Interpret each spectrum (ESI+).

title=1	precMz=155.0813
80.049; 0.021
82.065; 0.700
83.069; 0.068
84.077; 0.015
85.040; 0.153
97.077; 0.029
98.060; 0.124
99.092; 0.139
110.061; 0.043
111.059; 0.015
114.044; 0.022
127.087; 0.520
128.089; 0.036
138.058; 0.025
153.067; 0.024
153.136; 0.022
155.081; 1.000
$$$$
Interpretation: [M+H]+ of C7H10N2O2; probably Cyclo-prolylglycine, O=C1NCC(=O)N2CCCC12 or a near isomer. Class: Carboxylic acids and derivatives. (p = 0.81). tR 0.9 min.
Assigned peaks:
  82.065 = C5H8N+ (loss of C2H3NO2)
  85.040 = C3H5N2O+ (loss of C4H6O)
  97.077 = C5H9N2+ (loss of C2H2O2)
  98.060 = C5H8NO+ (loss of C2H3NO)
  99.092 = C5H11N2+ (loss of C2O2)
  127.087 = C6H11N2O+ (loss of CO)
  155.081 = C7H11N2O2+ precursor
Chance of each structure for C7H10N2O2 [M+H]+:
  Cyclo-prolylglycine, O=C1NCC(=O)N2CCCC12 81%
  3-prop-2-enylpiperazine-2,5-dione, C=CCC1NC(=O)CNC1=O 8%
  other 11%

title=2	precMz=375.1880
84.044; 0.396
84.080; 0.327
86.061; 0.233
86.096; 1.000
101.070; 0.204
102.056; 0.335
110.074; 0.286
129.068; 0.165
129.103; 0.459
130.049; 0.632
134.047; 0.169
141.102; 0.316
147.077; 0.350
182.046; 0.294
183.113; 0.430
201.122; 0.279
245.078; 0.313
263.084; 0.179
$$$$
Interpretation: Ion C15H27N4O7+, likely [M+H]+ of C15H26N4O7; structure open. This scan alone may not settle the call. (p = 0.89). tR 0.9 min.
Assigned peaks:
  84.044 = C4H6NO+
  84.080 = C5H10N+
  86.061 = C4H8NO+
  86.096 = C5H12N+
  101.070 = C4H9N2O+
  129.103 = C6H13N2O+
  134.047 = C7H6N2O+•
  141.102 = C7H13N2O+
  147.077 = C5H11N2O3+
  182.046 = C11H6N2O+•
  183.113 = C9H15N2O2+
  245.078 = C9H13N2O6+
Chance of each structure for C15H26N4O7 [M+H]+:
  Leu-Asn-Glu, CC(C)CC(N)C(=O)NC(CC(N)=O)C(=O)NC(CCC(=O)O)C(=O)O 6%
  Ile-Asn-Glu, CCC(C)C(N)C(=O)NC(CC(N)=O)C(=O)NC(CCC(=O)O)C(=O)O 5%
  other 89%

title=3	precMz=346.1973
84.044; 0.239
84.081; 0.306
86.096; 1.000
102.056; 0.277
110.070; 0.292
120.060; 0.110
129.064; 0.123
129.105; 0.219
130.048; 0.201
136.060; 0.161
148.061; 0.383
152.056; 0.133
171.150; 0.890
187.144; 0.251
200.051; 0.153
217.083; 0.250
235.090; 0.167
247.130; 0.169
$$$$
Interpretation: Ion formula probably C15H28N3O6+. (p = 0.57). tR 1.0 min.
Assigned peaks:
  84.044 = C4H6NO+
  84.081 = C5H10N+
  86.096 = C5H12N+
  102.056 = C4H8NO2+
  136.060 = C4H10NO4+
  152.056 = C4H10NO5+
  171.150 = C9H19N2O+
  187.144 = C9H19N2O2+
  217.083 = C8H13N2O5+
  247.130 = C13H17N3O2+•
Chance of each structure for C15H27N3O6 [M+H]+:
  CCC(NC(=O)C(N)CC(C)C)C(=O)NC(CCC(=O)O)C(=O)O (in silico) 4%
  CC(C)CC(N)C(=O)NC(C)(C)C(=O)NC(CCC(=O)O)C(=O)O 3%
  CCC(N)C(=O)NC(CC(C)C)C(=O)NC(CCC(=O)O)C(=O)O (in silico) 3%
  other 90%

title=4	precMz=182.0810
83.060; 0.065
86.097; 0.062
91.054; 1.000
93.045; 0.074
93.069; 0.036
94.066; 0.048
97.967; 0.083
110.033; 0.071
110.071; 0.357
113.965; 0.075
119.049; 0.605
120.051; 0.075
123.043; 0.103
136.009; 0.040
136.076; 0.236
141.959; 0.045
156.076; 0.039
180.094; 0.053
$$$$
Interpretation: Composition C9H12NO3+; not identified further. This scan alone may not settle the call. (p = 0.98). tR 1.0 min.
Assigned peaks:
  91.054 = C7H7+ (loss of C2H5NO3)
  119.049 = C8H7O+ (loss of CH5NO2)
  123.043 = C7H7O2+ (loss of C2H5NO)
  136.076 = C8H10NO+ (loss of CH2O2)
Chance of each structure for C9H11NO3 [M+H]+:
  Tyrosine, NC(Cc1ccc(O)cc1)C(=O)O 20%
  o-Tyrosine, NC(Cc1ccccc1O)C(=O)O 4%
  3-Hydroxyphenylalanine, NC(Cc1cccc(O)c1)C(=O)O 4%
  other 72%

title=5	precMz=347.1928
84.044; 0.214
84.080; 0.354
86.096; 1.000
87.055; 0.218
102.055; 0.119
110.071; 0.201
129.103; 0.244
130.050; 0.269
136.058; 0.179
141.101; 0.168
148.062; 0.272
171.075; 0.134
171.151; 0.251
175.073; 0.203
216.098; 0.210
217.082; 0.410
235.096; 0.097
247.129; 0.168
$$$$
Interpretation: Ion C14H27N4O6+, likely [M+H]+ of C14H26N4O6; structure open. This scan alone may not settle the call. (p = 0.92). tR 1.0 min.
Assigned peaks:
  84.044 = C4H6NO+
  84.080 = C5H10N+
  86.096 = C5H12N+
  87.055 = C3H7N2O+
  102.055 = C4H8NO2+
  110.071 = C5H8N3+
  129.103 = C6H13N2O+
  130.050 = C5H8NO3+
  141.101 = C7H13N2O+
  175.073 = C9H9N3O+•
  216.098 = C8H14N3O4+
  217.082 = C8H13N2O5+
  247.129 = C10H19N2O5+
Chance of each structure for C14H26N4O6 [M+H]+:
  Leu-Gln-Ser, CC(C)CC(N)C(=O)NC(CCC(N)=O)C(=O)NC(CO)C(=O)O 33%
  Ile-Gln-Ser, CCC(C)C(N)C(=O)NC(CCC(N)=O)C(=O)NC(CO)C(=O)O 8%
  other 59%

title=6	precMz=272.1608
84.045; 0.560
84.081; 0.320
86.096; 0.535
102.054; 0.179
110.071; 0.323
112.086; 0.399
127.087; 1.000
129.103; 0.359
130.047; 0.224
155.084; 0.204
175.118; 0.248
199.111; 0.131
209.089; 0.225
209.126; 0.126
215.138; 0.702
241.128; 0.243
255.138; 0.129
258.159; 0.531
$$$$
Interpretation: Ion C12H22N3O4+, likely [M+H]+ of C12H21N3O4; structure open. (p = 0.77). tR 1.0 min.
Assigned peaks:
  84.045 = C4H6NO+
  84.081 = C5H10N+
  86.096 = C5H12N+
  102.054 = C4H8NO2+
  110.071 = C5H8N3+
  112.086 = C5H10N3+
  127.087 = C6H11N2O+
  199.111 = C12H13N3+•
  215.138 = C10H19N2O3+ (loss of C2H3NO)
Chance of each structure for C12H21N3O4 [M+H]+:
  Gly-Pro-Val, CC(C)C(NC(=O)C1CCCN1C(=O)CN)C(=O)O 11%
  other 89%

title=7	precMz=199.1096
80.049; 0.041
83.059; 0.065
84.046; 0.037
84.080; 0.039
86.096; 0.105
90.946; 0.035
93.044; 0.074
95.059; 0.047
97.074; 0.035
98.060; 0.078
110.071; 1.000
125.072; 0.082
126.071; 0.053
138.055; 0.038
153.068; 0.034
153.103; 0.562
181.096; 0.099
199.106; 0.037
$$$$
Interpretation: Ion C9H15N2O3+, likely [M+H]+ of C9H14N2O3; structure open. Some main peaks are unassigned, so the spectrum may be mixed. tR 1.0 min.

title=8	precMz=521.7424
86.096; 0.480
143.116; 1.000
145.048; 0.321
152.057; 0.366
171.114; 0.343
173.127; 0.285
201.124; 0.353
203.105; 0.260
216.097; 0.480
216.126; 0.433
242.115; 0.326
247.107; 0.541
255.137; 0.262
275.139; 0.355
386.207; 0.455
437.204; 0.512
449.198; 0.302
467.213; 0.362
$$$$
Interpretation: Small ions: 86.096 C5H12N+. tR 1.0 min.

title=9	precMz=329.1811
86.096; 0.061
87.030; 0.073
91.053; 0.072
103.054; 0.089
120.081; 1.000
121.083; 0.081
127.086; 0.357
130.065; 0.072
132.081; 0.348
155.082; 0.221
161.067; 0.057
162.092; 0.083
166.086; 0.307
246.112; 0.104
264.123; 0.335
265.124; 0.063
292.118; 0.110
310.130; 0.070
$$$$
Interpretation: Ion C14H25N4O5+, likely [M+H]+ of C14H24N4O5; structure open. This scan alone may not settle the call. (p = 0.75). tR 1.0 min.
Assigned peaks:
  86.096 = C5H12N+
  91.053 = C7H7+
  103.054 = C8H7+
  120.081 = C8H10N+
  127.086 = C6H11N2O+
  130.065 = C9H8N+
  132.081 = C9H10N+
  155.082 = C7H11N2O2+
  161.067 = C4H9N4O3+
  162.092 = C10H12NO+
  166.086 = C9H12NO2+

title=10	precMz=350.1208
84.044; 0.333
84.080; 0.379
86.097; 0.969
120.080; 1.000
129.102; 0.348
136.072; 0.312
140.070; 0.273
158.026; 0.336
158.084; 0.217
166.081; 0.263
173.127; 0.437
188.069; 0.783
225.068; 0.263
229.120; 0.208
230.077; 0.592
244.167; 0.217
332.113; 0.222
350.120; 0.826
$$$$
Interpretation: Ion formula probably C15H21NNaO7+. This scan alone may not settle the call. (p = 0.78). tR 1.1 min.
Assigned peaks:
  84.044 = C4H6NO+
  84.080 = C5H10N+
  86.097 = C5H12N+
  120.080 = C8H10N+
  140.070 = C7H10NO2+
  188.069 = C9H11NNaO2+
  229.120 = C13H18NaO2+
  230.077 = C11H13NNaO3+
  350.120 = C15H21NNaO7+ precursor

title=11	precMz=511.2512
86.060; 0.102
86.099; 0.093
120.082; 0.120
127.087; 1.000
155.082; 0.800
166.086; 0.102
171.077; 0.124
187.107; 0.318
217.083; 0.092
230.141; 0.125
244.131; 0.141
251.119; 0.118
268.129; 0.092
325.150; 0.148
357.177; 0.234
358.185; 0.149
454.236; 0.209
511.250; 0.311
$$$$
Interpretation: [M+H]+ of C22H34N6O8; a weak lead is CC(NC(=O)C1CCCN1C(=O)CNC(=O)C1CC(O)CN1C(=O)C1CCCN1C(=O)CN)C(=O)O or something close to it. Class: Polypeptides. (p = 0.51). tR 1.1 min.
Assigned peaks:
  86.060 = C4H8NO+
  127.087 = C6H11N2O+
  155.082 = C7H11N2O2+
  166.086 = C9H12NO2+
  171.077 = C7H11N2O3+
  251.119 = C16H15N2O+
  268.129 = C12H18N3O4+
  325.150 = C14H21N4O5+
  357.177 = C15H25N4O6+
  511.250 = C22H35N6O8+ precursor
Chance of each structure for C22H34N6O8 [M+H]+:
  CC(NC(=O)C1CCCN1C(=O)CNC(=O)C1CC(O)CN1C(=O)C1CCCN1C(=O)CN)C(=O)O 35%
  other 65%

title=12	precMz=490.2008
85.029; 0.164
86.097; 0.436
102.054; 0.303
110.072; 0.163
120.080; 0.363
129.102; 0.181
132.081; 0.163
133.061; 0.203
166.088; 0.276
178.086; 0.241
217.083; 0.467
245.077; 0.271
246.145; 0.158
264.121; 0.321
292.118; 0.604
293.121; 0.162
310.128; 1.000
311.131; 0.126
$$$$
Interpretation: Small ions: 132.081 C9H10N+, 129.102 C6H13N2O+, 86.097 C5H12N+, 85.029 C4H5O2+. tR 1.1 min.

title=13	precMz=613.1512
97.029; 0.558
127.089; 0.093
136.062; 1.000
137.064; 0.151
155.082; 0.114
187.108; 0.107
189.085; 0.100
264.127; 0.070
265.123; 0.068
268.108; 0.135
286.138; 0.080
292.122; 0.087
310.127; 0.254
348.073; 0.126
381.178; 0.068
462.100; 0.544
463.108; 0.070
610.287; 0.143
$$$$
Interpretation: Ion C20H26N10O11P+, likely [M+H]+ of C20H25N10O11P; structure open. Class: Purine nucleotides. (p = 0.74). tR 1.1 min.
Assigned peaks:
  97.029 = C5H5O2+
  136.062 = C5H6N5+
  155.082 = C7H11N2O2+
  187.108 = C8H15N2O3+
Chance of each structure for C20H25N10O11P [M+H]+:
  Nc1nc2c(ncn2C2OC(COP(=O)(O)OC3C(CO)OC(n4cnc5c(N)ncnc54)C3O)C(O)C2O)c(=O)[nH]1 21%
  Nc1nc2c(ncn2C2OC(CO)C(O)C2OP(=O)(O)OCC2OC(n3cnc4c(N)ncnc43)C(O)C2O)c(=O)[nH]1 15%
  Nc1nc2c(ncn2C2OC(CO)C(OP(=O)(O)OCC3OC(n4cnc5c(N)ncnc54)C(O)C3O)C2O)c(=O)[nH]1 10%
  COC1OC(n2cnc3c(=O)[nH]c(N)nc32)C(O)C1OP(=O)(O)OCC1OC(n2cnc3c(N)ncnc32)C(O)C1O 4%
  COC1OC(n2cnc3c(N)ncnc32)C(O)C1OP(=O)(O)OCC1OC(n2cnc3c(=O)[nH]c(N)nc32)C(O)C1O 4%
  other 46%

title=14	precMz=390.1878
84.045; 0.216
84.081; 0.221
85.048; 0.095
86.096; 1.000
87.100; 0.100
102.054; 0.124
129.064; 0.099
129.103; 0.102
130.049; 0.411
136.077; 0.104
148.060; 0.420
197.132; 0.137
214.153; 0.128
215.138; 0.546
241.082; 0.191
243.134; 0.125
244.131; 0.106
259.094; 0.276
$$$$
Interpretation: [M+H]+ of C16H27N3O8; a weak lead is Leu-Glu-Glu, CC(C)CC(N)C(=O)NC(CCC(=O)O)C(=O)NC(CCC(=O)O)C(=O)O or something close to it. Class: Polypeptides. (p = 0.52). tR 1.1 min.
Assigned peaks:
  84.045 = C4H6NO+
  84.081 = C5H10N+
  86.096 = C5H12N+
  102.054 = C4H8NO2+
  129.103 = C6H13N2O+
  130.049 = C5H8NO3+
  148.060 = C5H10NO4+
  197.132 = C15H17+
  215.138 = C10H19N2O3+
  241.082 = C10H13N2O5+
  243.134 = C11H19N2O4+
  259.094 = C13H13N3O3+•
Chance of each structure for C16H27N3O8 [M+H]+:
  Leu-Glu-Glu, CC(C)CC(N)C(=O)NC(CCC(=O)O)C(=O)NC(CCC(=O)O)C(=O)O 40%
  Ile-Glu-Glu, CCC(C)C(N)C(=O)NC(CCC(=O)O)C(=O)NC(CCC(=O)O)C(=O)O 6%
  other 54%

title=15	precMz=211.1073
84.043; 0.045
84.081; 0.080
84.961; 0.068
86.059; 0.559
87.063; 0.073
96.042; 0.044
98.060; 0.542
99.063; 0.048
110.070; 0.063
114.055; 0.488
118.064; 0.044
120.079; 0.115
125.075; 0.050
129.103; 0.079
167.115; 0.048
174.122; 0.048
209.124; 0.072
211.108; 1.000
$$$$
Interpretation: [M+H]+ of C10H14N2O3; a weak lead is Cyclic-Pro-hyp, O=C1C2CC(O)CN2C(=O)C2CCCN12 or something close to it. Class: Carboxylic acids and derivatives. (p = 0.60). tR 1.1 min.
Assigned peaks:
  84.043 = C4H6NO+
  84.081 = C5H10N+
  86.059 = C4H8NO+
  98.060 = C5H8NO+
  114.055 = C5H8NO2+ (loss of C5H7NO)
  129.103 = C6H13N2O+ (loss of C4H2O2)
  211.108 = C10H15N2O3+ precursor
Chance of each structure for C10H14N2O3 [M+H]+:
  Cyclic-Pro-hyp, O=C1C2CC(O)CN2C(=O)C2CCCN12 60%
  other 40%

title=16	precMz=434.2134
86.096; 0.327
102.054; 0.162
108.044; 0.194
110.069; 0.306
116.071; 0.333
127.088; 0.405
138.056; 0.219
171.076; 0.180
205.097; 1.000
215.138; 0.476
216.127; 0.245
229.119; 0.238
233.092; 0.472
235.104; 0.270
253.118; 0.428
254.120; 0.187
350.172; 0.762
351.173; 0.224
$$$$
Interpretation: Small ions: 171.076 C7H11N2O3+, 116.071 C5H10NO2+, 86.096 C5H12N+. tR 1.1 min.

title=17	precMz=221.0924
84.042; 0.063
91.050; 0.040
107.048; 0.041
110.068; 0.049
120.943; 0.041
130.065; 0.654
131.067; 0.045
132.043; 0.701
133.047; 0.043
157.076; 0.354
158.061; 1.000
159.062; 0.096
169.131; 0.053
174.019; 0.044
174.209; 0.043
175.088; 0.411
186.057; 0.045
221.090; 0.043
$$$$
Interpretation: Tentatively Oxindolylalanine, NC(CC1C(=O)Nc2ccccc21)C(=O)O (C11H12N2O3, [M+H]+). This scan alone may not settle the call. (p = 0.51). tR 1.2 min.
Assigned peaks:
  91.050 = C2H7N2O2+
  130.065 = C9H8N+ (loss of C2H5NO3)
  132.043 = C8H6NO+ (loss of C3H7NO2)
  157.076 = C10H9N2+ (loss of CH2O2 + H2O)
  158.061 = C10H8NO+ (loss of CH5NO2)
  221.090 = C11H13N2O3+ precursor
Chance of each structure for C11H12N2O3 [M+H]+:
  Oxindolylalanine, NC(CC1C(=O)Nc2ccccc21)C(=O)O 51%
  other 49%

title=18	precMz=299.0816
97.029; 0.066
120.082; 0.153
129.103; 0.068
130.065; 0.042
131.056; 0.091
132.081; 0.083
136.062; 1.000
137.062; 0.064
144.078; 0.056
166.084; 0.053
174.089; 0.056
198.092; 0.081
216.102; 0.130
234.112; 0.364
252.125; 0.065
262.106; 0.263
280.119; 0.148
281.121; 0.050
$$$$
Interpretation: Small ions: 132.081 C9H10N+, 129.103 C6H13N2O+, 120.082 C8H10N+. tR 1.2 min.

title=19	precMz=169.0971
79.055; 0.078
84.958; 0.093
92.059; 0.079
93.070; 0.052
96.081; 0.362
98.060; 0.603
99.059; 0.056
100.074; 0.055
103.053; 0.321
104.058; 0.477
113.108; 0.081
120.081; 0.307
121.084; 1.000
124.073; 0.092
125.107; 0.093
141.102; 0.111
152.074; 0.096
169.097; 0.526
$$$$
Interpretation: Ion formula probably C8H13N2O2+. tR 1.2 min.

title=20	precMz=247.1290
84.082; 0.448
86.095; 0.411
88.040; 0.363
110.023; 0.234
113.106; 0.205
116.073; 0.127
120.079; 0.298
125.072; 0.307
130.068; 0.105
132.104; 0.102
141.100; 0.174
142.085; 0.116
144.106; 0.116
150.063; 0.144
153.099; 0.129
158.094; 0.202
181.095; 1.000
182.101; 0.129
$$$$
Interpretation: Composition C10H19N2O5+; not identified further. Class: Carboxylic acids and derivatives. This scan alone may not settle the call. (p = 0.94). tR 1.2 min.
Assigned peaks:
  84.082 = C5H10N+
  88.040 = C3H6NO2+
  110.023 = C5H4NO2+
Chance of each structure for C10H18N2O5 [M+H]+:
  aspartylleucine, CC(C)CC(NC(=O)C(N)CC(=O)O)C(=O)O 13%
  Asp-Ile, CCC(C)C(NC(=O)C(N)CC(=O)O)C(=O)O 6%
  Leu-Asp, CC(C)CC(N)C(=O)NC(CC(=O)O)C(=O)O 5%
  other 76%

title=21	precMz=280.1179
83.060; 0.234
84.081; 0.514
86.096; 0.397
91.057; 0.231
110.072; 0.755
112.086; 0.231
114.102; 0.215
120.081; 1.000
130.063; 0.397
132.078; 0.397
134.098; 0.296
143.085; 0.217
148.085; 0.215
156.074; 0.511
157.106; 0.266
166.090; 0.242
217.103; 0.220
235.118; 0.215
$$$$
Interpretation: Ion C14H18NO5+, likely [M+H]+ of C14H17NO5; structure open. tR 1.2 min.

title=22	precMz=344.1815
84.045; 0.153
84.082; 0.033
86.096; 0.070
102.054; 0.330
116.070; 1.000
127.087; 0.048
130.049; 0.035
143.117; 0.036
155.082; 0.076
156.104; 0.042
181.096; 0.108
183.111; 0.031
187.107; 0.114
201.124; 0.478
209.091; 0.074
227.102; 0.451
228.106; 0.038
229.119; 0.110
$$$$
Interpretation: [M+H]+ of C15H25N3O6; a weak lead is Glu-Val-Pro, CC(C)C(NC(=O)C(N)CCC(=O)O)C(=O)N1CCCC1C(=O)O or something close to it. Class: Carboxylic acids and derivatives. (p = 0.54). tR 1.2 min.
Assigned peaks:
  84.045 = C4H6NO+
  86.096 = C5H12N+
  102.054 = C4H8NO2+
  116.070 = C5H10NO2+
  127.087 = C6H11N2O+
  155.082 = C7H11N2O2+
  181.096 = C9H13N2O2+
  187.107 = C8H15N2O3+
  201.124 = C9H17N2O3+
  209.091 = C10H13N2O3+
  227.102 = C10H15N2O4+
  229.119 = C10H17N2O4+
Chance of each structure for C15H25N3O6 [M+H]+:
  Glu-Val-Pro, CC(C)C(NC(=O)C(N)CCC(=O)O)C(=O)N1CCCC1C(=O)O 54%
  other 46%

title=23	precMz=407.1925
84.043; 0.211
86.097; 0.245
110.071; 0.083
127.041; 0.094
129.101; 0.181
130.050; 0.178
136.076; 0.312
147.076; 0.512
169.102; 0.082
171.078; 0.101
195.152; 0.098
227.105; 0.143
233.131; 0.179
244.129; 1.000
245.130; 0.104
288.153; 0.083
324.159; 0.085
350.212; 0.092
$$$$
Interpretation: Ion formula probably C19H27N4O6+. (p = 0.56). tR 1.3 min.
Assigned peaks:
  86.097 = C5H12N+
  110.071 = C5H8N3+
  130.050 = C5H8NO3+
  136.076 = C8H10NO+
  147.076 = C5H11N2O3+
  169.102 = C13H13+
  227.105 = C13H13N3O+•
  244.129 = C10H18N3O4+
Chance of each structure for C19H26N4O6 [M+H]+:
  Tyr-Pro-Gln, NC(=O)CCC(NC(=O)C1CCCN1C(=O)C(N)Cc1ccc(O)cc1)C(=O)O 24%
  other 76%

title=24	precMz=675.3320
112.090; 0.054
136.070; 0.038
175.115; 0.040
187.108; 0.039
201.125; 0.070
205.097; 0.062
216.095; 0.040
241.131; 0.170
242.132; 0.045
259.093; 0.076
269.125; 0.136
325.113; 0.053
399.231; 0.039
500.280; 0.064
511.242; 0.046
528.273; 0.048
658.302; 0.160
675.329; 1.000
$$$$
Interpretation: Ion C27H47N8O12+, likely [M+H]+ of C27H46N8O12; structure open. This scan alone may not settle the call. (p = 0.78). tR 1.3 min.
Assigned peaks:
  187.108 = C8H15N2O3+
  201.125 = C12H15N3+•
  205.097 = C11H13N2O2+
  216.095 = C6H12N6O3+•
  399.231 = C12H31N8O7+
  658.302 = C27H44N7O12+ (loss of NH3)
  675.329 = C27H47N8O12+ precursor
Chance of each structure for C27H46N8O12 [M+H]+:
  CC(C)CC(NC(=O)C(CCC(=O)O)NC(=O)C(N)CCCN=C(N)N)C(=O)NC(CCC(=O)O)C(=O)NC(CCC(=O)O)C(=O)O 12%
  CCC(C)C(NC(=O)C(CCC(=O)O)NC(=O)C(N)CCCNC(=N)N)C(=O)NC(CCC(=O)O)C(=O)NC(CCC(=O)O)C(=O)O (in silico) 3%
  other 85%

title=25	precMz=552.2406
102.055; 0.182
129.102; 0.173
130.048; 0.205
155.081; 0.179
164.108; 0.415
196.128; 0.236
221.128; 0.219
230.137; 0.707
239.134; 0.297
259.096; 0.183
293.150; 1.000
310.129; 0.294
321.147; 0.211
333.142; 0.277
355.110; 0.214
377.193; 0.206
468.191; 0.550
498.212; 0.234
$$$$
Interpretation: Ion C22H38N3O13+, likely [M+H]+ of C22H37N3O13; structure open. This scan alone may not settle the call. (p = 0.71). tR 1.3 min.
Assigned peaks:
  102.055 = C4H8NO2+
  129.102 = C6H13N2O+
  155.081 = C7H11N2O2+
  164.108 = C10H14NO+
  196.128 = C6H18N3O4+
  221.128 = C12H17N2O2+
  259.096 = C15H15O4+
  293.150 = C15H21N2O4+
  310.129 = C15H20NO6+
  333.142 = C14H23NO8+•
  377.193 = C16H29N2O8+

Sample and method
Species: Gardnerella vaginalis
Acquired on: maXis
Material: bacterial culture
Time: 72 h anaerobic incubation
Extract: methanol
Method: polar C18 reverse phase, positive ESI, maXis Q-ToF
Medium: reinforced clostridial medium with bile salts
Strain: Gardnerella vaginalis UPII 315_A
Dataset: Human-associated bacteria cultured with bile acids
